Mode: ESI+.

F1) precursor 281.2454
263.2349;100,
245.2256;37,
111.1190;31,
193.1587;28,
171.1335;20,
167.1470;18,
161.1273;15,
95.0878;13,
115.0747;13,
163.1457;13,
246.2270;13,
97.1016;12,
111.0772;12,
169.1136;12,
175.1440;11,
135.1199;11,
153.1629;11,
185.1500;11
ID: Composition C18H33O2+; not identified further. RT = 6.8 min

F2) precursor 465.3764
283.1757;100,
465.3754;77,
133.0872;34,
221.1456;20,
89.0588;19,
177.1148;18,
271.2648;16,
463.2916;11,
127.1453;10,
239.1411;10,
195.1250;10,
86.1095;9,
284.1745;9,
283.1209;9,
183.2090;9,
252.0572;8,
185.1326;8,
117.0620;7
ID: Best ion formula, uncertain: C25H53O7+. RT = 6.8 min.
Peaks: 183.2090 C13H27+; 185.1326 C14H17+; 195.1250 C8H19O5+; 271.2648 C17H35O2+; 283.1757 C12H27O7+; 465.3754 precursor
Structure candidates for C25H52O7 [M+H]+, most likely first: CCCCCCCCCCCCCOCCOCCOCCOCCOCCOCCO: 20%; CCCCCCCC(CCCCC)OCCOCCOCCOCCOCCOCCO: 7%; CCCCCCCCC(CCCC)OCCOCCOCCOCCOCCOCCO: 6%; CCCCCCCOCCOCCOCCOCCOCCOCCOCCCCCC: 6%; CCCCCCCCOCCOCCOCCOCCOCCOCCOCCCCC: 4%; something else: 57%

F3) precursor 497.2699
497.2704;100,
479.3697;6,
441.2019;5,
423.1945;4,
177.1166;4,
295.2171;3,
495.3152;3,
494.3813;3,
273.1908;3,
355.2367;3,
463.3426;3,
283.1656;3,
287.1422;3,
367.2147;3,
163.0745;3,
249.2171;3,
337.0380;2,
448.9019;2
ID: Composition C24H42NaO9+; not identified further. Another ion of the same compound would help confirm this. RT = 7.0 min

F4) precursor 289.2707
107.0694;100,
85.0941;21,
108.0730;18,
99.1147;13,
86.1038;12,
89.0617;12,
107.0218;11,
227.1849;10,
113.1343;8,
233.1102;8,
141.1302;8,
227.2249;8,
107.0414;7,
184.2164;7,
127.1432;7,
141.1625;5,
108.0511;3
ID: Likely formula C17H36O3 ([M+H]+, ion C17H37O3+). A better scan would help confirm this. RT = 6.8 min.
Peaks: 107.0694 C4H11O3+; 113.1343 C8H17+; 141.1625 C10H21+
Structure candidates for C17H36O3 [M+H]+, most likely first: 2-(2-tridecoxyethoxy)ethanol, CCCCCCCCCCCCCOCCOCCO: 10%; something else: 90%

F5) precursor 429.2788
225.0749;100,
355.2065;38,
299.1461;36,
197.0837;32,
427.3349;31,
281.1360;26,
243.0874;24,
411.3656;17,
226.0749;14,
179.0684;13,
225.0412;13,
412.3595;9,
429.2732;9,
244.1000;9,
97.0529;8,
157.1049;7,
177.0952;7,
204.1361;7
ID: Likely formula C23H40O7 ([M+H]+, ion C23H41O7+). A better scan would help confirm this. RT = 7.1 min.
Peaks: 179.0684 C10H11O3+; 225.0749 C11H13O5+; 243.0874 C11H15O6+; 299.1461 C15H23O6+

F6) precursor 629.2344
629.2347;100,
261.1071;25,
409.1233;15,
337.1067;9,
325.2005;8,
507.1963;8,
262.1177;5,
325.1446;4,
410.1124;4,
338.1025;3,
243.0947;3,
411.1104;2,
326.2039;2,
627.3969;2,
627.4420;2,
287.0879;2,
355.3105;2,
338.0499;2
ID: Best ion formula, uncertain: C36H37O10+. Another ion of the same compound would help confirm this. RT = 7.0 min

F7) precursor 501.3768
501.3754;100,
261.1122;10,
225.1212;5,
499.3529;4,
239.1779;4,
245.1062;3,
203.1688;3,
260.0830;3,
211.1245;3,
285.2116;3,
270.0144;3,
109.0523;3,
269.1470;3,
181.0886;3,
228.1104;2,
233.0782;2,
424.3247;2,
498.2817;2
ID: Best ion formula, uncertain: C26H54NaO7+. Another ion of the same compound would help confirm this. RT = 7.0 min

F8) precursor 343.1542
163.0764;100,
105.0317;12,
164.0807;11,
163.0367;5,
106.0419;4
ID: [M+H]+ of C20H22O5; best candidate, uncertain: Di(propylene glycol) dibenzoate, CC(COCC(C)OC(=O)c1ccccc1)OC(=O)c1ccccc1. A better scan would help confirm this. RT = 6.9 min.
Peaks: 163.0764 C10H11O2+
Structure candidates for C20H22O5 [M+H]+, most likely first: Di(propylene glycol) dibenzoate, CC(COCC(C)OC(=O)c1ccccc1)OC(=O)c1ccccc1: 59%; 2-(2-benzoyloxypropoxy)propyl benzoate, CC(COC(=O)c1ccccc1)OCC(C)OC(=O)c1ccccc1: 7%; 3-(3-benzoyloxypropoxy)propyl benzoate, O=C(OCCCOCCCOC(=O)c1ccccc1)c1ccccc1: 4%; something else: 30%

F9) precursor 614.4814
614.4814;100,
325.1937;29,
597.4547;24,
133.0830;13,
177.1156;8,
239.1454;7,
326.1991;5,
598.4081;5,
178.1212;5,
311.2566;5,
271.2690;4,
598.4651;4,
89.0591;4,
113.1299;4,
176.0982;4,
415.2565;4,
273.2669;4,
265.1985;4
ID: Best ion formula, uncertain: C31H68NO10+. RT = 6.8 min

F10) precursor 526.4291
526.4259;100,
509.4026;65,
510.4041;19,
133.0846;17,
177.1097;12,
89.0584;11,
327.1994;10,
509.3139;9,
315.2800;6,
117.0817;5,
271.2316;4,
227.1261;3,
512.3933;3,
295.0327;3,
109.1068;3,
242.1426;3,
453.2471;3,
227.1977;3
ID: Likely formula C27H56O8 ([M+NH4]+, ion C27H60NO8+). A better scan would help confirm this. RT = 6.7 min.
Peaks: 227.1261 C12H19O4+; 327.1994 C14H31O8+; 509.4026 C27H57O8+; 526.4259 precursor
Structure candidates for C27H56O8 [M+NH4]+, most likely first: CCCCCCCCCCCCCOCCOCCOCCOCCOCCOCCOCCO: 18%; CC(C)CCCCCCCCCCOCCOCCOCCOCCOCCOCCOCCO: 13%; something else: 69%

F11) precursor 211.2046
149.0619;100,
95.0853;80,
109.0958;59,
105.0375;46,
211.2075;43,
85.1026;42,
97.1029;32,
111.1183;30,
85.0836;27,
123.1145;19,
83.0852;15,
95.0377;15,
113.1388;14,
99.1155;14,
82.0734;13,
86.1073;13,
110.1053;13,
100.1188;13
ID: Composition C14H27O+; not identified further. A better scan would help confirm this. Some main peaks are unassigned, so the spectrum may be mixed. RT = 7.0 min

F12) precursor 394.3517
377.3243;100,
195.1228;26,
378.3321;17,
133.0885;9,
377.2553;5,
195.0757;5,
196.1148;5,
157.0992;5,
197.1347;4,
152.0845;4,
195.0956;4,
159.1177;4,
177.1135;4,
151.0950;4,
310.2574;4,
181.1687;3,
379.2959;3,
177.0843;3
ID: Likely formula C21H44O5 ([M+NH4]+, ion C21H48NO5+). Class: Organooxygen compounds. A better scan would help confirm this. RT = 6.9 min.
Peaks: 159.1177 C12H15+; 195.1228 C8H19O5+; 377.3243 C21H45O5+
Structure candidates for C21H44O5 [M+NH4]+, most likely first: 2-[2-[2-(2-tridecoxyethoxy)ethoxy]ethoxy]ethanol, CCCCCCCCCCCCCOCCOCCOCCOCCO: 21%; 2-[2-[2-[2-(11-methyldodecoxy)ethoxy]ethoxy]ethoxy]ethanol, CC(C)CCCCCCCCCCOCCOCCOCCOCCO: 9%; CCCCCCCCCC(C)CCOCCOCCOCCOCCO (in silico): 3%; something else: 67%

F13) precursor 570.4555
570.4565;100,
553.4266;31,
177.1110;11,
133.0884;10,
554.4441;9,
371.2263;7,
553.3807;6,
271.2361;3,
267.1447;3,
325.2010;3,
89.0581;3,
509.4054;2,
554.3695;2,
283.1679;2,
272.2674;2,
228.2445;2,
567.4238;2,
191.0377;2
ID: Best ion formula, uncertain: C29H64NO9+. Another ion of the same compound would help confirm this. RT = 6.7 min.
Peaks: 89.0581 C4H9O2+; 177.1110 C8H17O4+; 267.1447 C11H23O7+; 371.2263 C16H35O9+; 509.4054 C27H57O8+; 553.4266 C29H61O9+; 570.4565 precursor

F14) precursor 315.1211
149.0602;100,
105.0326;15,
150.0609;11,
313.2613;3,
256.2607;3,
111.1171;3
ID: [M+H]+ of C18H18O5; best candidate, uncertain: Diethylene glycol dibenzoate, O=C(OCCOCCOC(=O)c1ccccc1)c1ccccc1. A better scan would help confirm this. RT = 7.1 min.
Peaks: 105.0326 C7H5O+; 149.0602 C9H9O2+
Structure candidates for C18H18O5 [M+H]+, most likely first: Diethylene glycol dibenzoate, O=C(OCCOCCOC(=O)c1ccccc1)c1ccccc1: 62%; something else: 38%

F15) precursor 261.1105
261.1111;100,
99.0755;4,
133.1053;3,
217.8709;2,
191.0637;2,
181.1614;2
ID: Best ion formula, uncertain: C13H18NaO4+. Another ion of the same compound would help confirm this. RT = 6.8 min

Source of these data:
Sample origin: Homo sapiens
Acquired on: maXis
Treatment: decomposition of donor body outdoors
Clinical group: deceased
Extract: 80% methanol
Method: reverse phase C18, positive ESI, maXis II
Material: skin swab
Title: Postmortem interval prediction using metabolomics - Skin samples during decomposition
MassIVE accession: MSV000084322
